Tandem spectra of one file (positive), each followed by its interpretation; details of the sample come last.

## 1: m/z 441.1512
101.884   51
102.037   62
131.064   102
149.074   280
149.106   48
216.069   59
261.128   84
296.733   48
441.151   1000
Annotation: Formula candidates: C20H29N2O5S2+, score 0.12. Elutes at 1.5 min.

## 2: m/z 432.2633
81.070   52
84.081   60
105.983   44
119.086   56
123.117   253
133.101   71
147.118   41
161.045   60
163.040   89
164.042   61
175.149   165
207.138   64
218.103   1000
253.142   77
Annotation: Fragments with one fitting formula: 161.045 C6H9O5+, 133.101 C10H13+, 123.117 C9H15+, 119.086 C9H11+, 84.081 C5H10N+, 81.070 C6H9+. Elutes at 1.9 min.

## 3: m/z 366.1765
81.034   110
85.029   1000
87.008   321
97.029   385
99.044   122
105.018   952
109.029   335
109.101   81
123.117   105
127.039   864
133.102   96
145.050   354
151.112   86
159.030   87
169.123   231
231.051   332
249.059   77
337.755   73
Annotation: [M+NH4]+ of C15H24O9; a weak lead is CCC=CCCOC1OC(COC(=O)CC(=O)O)C(O)C(O)C1O or something close to it. Confidence 0.51. Elutes at 2.4 min.
Ranked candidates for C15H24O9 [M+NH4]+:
  CCC=CCCOC1OC(COC(=O)CC(=O)O)C(O)C(O)C1O: 43%
  other: 57%

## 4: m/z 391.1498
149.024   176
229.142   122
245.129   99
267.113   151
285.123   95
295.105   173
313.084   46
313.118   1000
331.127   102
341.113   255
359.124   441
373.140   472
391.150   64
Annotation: Mass differences fit CH4O to 359.124, C2H4O2 to 331.127. Ion C19H23N2O7+, likely [M+H]+ of C19H22N2O7; structure open. Confidence 0.86. Elutes at 2.4 min.
Ranked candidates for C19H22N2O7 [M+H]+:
  Cc1c(C=O)[nH]c(Cc2[nH]c(C(=O)O)c(C)c2CCC(=O)O)c1CCC(=O)O: 16%
  other: 84%

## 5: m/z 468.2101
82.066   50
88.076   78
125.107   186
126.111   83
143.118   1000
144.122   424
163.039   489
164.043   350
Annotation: Fragments with one fitting formula: 143.118 C7H15N2O+, 125.107 C7H13N2+, 88.076 C4H10NO+, 82.066 C5H8N+. Elutes at 2.4 min.

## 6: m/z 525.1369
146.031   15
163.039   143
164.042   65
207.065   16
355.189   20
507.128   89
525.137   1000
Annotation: Ion formula probably C25H26NaO11+. Another ion of the same compound would help confirm this. Confidence 0.82. Elutes at 2.8 min.

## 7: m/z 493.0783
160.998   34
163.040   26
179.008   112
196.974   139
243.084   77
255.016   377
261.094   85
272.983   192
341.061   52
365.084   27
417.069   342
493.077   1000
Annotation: Formula candidates: C23H19ClN2NaO7+, score 0.09. Elutes at 3.0 min.

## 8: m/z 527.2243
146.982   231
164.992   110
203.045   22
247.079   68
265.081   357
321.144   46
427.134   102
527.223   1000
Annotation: Formula candidates: C20H41NaO12P+, score 0.23. Elutes at 3.5 min.

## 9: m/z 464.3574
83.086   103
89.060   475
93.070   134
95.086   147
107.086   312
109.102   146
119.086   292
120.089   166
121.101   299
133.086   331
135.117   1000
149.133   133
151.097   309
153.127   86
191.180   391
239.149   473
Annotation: Fragments with one fitting formula: 151.097 C6H15O4+, 135.117 C10H15+, 133.086 C6H13O3+, 121.101 C9H13+, 119.086 C9H11+, 107.086 C8H11+, 95.086 C7H11+, 89.060 C4H9O2+. Formula candidates: C24H50NO7+, score 0.31. Elutes at 4.8 min.

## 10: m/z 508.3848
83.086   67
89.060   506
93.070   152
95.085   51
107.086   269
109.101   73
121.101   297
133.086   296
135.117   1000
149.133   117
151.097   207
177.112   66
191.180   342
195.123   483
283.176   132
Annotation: Fragment formulas: 195.123 C8H19O5+, 191.180 C14H23+, 135.117 C10H15+, 133.086 C6H13O3+, 121.101 C9H13+, 89.060 C4H9O2+. Ion C26H54NO8+, likely [M+NH4]+ of C26H50O8; structure open. Confidence 0.76. Elutes at 4.8 min.

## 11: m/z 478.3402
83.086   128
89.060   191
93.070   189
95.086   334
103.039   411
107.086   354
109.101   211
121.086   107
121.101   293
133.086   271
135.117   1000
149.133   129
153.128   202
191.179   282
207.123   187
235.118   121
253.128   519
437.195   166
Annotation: Fragments with one fitting formula: 153.128 C10H17O+, 135.117 C10H15+, 133.086 C6H13O3+, 121.101 C9H13+, 109.101 C8H13+, 107.086 C8H11+, 103.039 C4H7O3+, 95.086 C7H11+. Formula candidates: C24H48NO8+, score 0.31. Elutes at 4.9 min.

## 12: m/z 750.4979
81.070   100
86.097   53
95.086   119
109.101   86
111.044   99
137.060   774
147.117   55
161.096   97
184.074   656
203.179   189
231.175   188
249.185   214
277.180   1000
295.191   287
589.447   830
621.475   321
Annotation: Fragments with one fitting formula: 147.117 C11H15+, 111.044 C6H7O2+, 109.101 C8H13+, 95.086 C7H11+, 86.097 C5H12N+, 81.070 C6H9+. Elutes at 5.2 min.

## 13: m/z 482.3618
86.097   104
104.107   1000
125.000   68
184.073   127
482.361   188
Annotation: Fragments: 184.073 C5H15NO4P+, 125.000 C2H6O4P+, 104.107 C5H14NO+, 86.097 C5H12N+. Probably LPC O-16:0, C24H52NO6P, as [M+H]+. Confidence 0.84. Elutes at 5.2 min.

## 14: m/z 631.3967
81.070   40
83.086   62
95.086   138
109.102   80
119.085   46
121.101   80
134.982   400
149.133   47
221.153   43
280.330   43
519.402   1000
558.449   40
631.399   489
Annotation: Ion formula probably C31H61NaO9P+. Confidence 0.50. Elutes at 5.2 min.

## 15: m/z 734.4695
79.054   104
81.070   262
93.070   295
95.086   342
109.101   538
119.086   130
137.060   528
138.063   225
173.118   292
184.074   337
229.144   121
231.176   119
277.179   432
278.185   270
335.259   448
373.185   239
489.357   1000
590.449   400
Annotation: Fragments with one fitting formula: 173.118 C9H17O3+, 119.086 C9H11+, 109.101 C8H13+, 95.086 C7H11+, 93.070 C7H9+, 81.070 C6H9+, 79.054 C6H7+. Elutes at 5.4 min.

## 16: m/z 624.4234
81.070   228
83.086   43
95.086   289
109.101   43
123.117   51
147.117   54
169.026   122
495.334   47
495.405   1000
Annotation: Ion formula probably C31H63NO9P+. Confidence 0.54. Elutes at 5.4 min.

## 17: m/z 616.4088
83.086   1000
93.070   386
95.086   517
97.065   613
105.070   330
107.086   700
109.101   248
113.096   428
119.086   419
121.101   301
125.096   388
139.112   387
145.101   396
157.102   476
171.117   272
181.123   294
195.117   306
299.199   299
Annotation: Fragments with one fitting formula: 157.102 C12H13+, 145.101 C11H13+, 119.086 C9H11+, 113.096 C7H13O+, 107.086 C8H11+, 97.065 C6H9O+, 95.086 C7H11+, 83.086 C6H11+. Formula candidates: C32H58NO10+, score 0.08. Elutes at 5.5 min.

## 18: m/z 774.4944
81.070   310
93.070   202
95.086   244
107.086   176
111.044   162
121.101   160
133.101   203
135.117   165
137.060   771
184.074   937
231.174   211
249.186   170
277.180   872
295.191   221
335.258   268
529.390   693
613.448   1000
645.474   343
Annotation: Fragments with one fitting formula: 135.117 C10H15+, 133.101 C10H13+, 121.101 C9H13+, 111.044 C6H7O2+, 107.086 C8H11+, 95.086 C7H11+, 93.070 C7H9+, 81.070 C6H9+. Elutes at 5.5 min.

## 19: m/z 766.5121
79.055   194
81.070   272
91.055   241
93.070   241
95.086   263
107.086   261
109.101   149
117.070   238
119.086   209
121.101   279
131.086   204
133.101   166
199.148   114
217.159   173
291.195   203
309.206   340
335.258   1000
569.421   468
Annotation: Fragment formulas: 569.421 C36H57O5+, 335.258 C21H35O3+. Ion formula probably C42H72NO11+. Confidence 0.59. Elutes at 5.7 min.

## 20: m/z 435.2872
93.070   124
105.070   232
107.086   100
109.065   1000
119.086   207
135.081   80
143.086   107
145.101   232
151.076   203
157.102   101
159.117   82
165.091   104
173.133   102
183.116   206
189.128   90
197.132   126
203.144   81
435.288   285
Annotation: Fragments with one fitting formula: 173.133 C13H17+, 157.102 C12H13+, 145.101 C11H13+, 143.086 C11H11+, 119.086 C9H11+, 109.065 C7H9O+, 105.070 C8H9+, 93.070 C7H9+. Formula candidates: C22H44O6P+, score 0.47; C24H39N2O5+, score 0.31. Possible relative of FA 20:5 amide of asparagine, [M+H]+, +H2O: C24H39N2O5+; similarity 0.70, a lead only. Elutes at 5.8 min.

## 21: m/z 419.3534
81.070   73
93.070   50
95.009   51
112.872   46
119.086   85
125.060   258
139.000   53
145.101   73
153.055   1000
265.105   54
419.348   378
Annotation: Ion C27H47O3+, likely [M+H]+ of C27H46O3; structure open. Class: Prenol lipids. Confidence 0.74. Elutes at 5.8 min.
Ranked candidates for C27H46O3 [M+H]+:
  cholest-5-ene-3beta,7alpha,26-triol, CC(CO)CCCC(C)C1CCC2C3C(O)C=C4CC(O)CCC4(C)C3CCC12C: 14%
  other: 86%

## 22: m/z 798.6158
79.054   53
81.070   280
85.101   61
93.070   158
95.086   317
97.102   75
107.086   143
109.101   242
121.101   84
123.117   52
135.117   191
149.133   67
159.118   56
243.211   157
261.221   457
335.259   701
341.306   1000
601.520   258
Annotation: Fragments with one fitting formula: 135.117 C10H15+, 121.101 C9H13+, 109.101 C8H13+, 107.086 C8H11+, 97.102 C7H13+, 95.086 C7H11+, 93.070 C7H9+, 81.070 C6H9+. Elutes at 7.2 min.

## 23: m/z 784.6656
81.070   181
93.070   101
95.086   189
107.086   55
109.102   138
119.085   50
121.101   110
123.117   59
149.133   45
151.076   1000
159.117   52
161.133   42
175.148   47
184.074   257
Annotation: Fragments with one fitting formula: 159.117 C12H15+, 123.117 C9H15+, 121.101 C9H13+, 109.102 C8H13+, 107.086 C8H11+, 95.086 C7H11+, 93.070 C7H9+, 81.070 C6H9+. Elutes at 7.6 min.

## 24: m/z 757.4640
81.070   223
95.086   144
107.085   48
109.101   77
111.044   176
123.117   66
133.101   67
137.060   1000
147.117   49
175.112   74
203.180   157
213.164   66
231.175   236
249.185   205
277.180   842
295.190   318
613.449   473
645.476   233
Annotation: Fragments with one fitting formula: 133.101 C10H13+, 123.117 C9H15+, 111.044 C6H7O2+, 109.101 C8H13+, 95.086 C7H11+, 81.070 C6H9+. Formula candidates: C42H65N2O10+, score 0.14. Elutes at 7.6 min.

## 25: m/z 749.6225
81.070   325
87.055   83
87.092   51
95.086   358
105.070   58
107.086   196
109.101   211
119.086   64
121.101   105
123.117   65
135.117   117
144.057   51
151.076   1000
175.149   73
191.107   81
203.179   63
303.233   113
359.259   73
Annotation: Ion formula probably C53H81O2+. Class: Prenol lipids. A better scan would help confirm this. Confidence 0.73. Elutes at 7.6 min.
Ranked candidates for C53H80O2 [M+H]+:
  Plastoquinone, CC(C)=CCCC(C)=CCCC(C)=CCCC(C)=CCCC(C)=CCCC(C)=CCCC(C)=CCCC(C)=CCCC(C)=CCC1=CC(=O)C(C)=C(C)C1=O: 15%
  CC(C)=CCCC(C)=CCCC(C)=CCCC(C)=CCCC(C)=CCCC=C(C)CCC(C)=CCCC(C)=CCCC(C)=CCC1=CC(=O)C(C)=C(C)C1=O: 3%
  other: 82%

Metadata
Organism or sample type: Cucumis melo
MS platform: Q Exactive
Sample: treatment: Pseudomonas 1606 and 3610 together; material: leaf 2
Dataset: bacterized plants
Tags: Bacterized plants
